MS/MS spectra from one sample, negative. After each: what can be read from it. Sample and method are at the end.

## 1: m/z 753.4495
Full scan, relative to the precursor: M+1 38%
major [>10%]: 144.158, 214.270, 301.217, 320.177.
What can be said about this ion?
Tentatively CCC=CCC=CCC=CCC=CCC=CCCCC(=O)OCC(COP(=O)(O)OC)OC(=O)CCCC=CCC=CCC=CCC=CCC=CCC or a related isomer (C44H67O8P, [M-H]-). Likely class: Glycerophospholipids. A better scan would help confirm this. Estimated probability 0.58. Observed at 366 s. CE 30.
Candidates for C44H67O8P [M-H]-, with the chance of each: CCC=CCC=CCC=CCC=CCC=CCCCC(=O)OCC(COP(=O)(O)OC)OC(=O)CCCC=CCC=CCC=CCC=CCC=CCC, p=58%; other, p=42%
Assigned peaks: 301.217 = C20H29O2-

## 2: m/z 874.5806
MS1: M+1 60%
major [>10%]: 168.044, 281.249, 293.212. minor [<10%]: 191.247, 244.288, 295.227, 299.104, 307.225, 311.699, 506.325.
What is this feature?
Likely the lipid PC 36:3;O2 (C44H82NO10P, [M+CH3COO]-). Estimated probability 0.75. Observed at 366 s. CE 30.
Assigned peaks: 168.044 = C4H11NO4P-; 281.249 = C18H33O2-; 293.212 = C18H29O3-; 506.325 = C25H49NO7P-

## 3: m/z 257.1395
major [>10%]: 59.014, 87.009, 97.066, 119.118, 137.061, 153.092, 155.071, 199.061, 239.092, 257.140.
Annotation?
Ion formula C13H21O5-; adduct and structure open. A better scan would help confirm this. Estimated probability 0.97. The spectrum may be mixed. Observed at 366 s. CE 30.
Assigned peaks: 59.014 = C2H3O2- (loss of C11H18O3); 87.009 = C3H3O3- (loss of C10H18O2); 97.066 = C6H9O- (loss of C7H12O4); 137.061 = C8H9O2- (loss of C5H12O3); 153.092 = C9H13O2- (loss of C4H8O3); 155.071 = C8H11O3- (loss of C5H10O2); 199.061 = C9H11O5- (loss of C4H10); 257.140 = precursor

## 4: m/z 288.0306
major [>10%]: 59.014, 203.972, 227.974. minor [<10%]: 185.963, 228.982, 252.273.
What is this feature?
Candidate ion formulas, none certain: C11H12Cl2N3O2- 0.37. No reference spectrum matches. The spectrum may be mixed. Observed at 366 s. CE 30.

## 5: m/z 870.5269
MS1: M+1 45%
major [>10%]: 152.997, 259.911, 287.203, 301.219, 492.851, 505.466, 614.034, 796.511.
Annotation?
Ion formula C49H77NO10P-; adduct and structure open. A better scan would help confirm this. Observed at 366 s. CE 30.

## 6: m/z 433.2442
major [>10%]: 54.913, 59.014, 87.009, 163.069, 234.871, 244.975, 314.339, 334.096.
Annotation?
Ion formula probably C21H37O9-. A better scan would help confirm this. Estimated probability 0.82. The spectrum may be mixed. Observed at 366 s. CE 30.
Assigned peaks: 59.014 = C2H3O2-; 87.009 = C3H3O3-

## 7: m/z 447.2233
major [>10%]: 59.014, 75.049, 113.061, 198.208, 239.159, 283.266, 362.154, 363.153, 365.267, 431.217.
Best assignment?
Ion formula probably C21H35O10-. A better scan would help confirm this. Much of the strong signal is not assigned to this ion. The spectrum may be mixed. Observed at 366 s. CE 30.

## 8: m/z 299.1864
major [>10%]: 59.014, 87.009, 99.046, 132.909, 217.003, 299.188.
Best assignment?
Ion formula probably C16H27O5-. Estimated probability 0.83. The spectrum may be mixed. Observed at 366 s. CE 30.
Assigned peaks: 59.014 = C2H3O2-; 87.009 = C3H3O3-; 99.046 = C5H7O2-; 299.188 = precursor

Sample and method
Acquired on: Thermo Orbitrap ID-X Tribrid
Method: negative mode lipidomics, C18
Run type: pooled QC
Run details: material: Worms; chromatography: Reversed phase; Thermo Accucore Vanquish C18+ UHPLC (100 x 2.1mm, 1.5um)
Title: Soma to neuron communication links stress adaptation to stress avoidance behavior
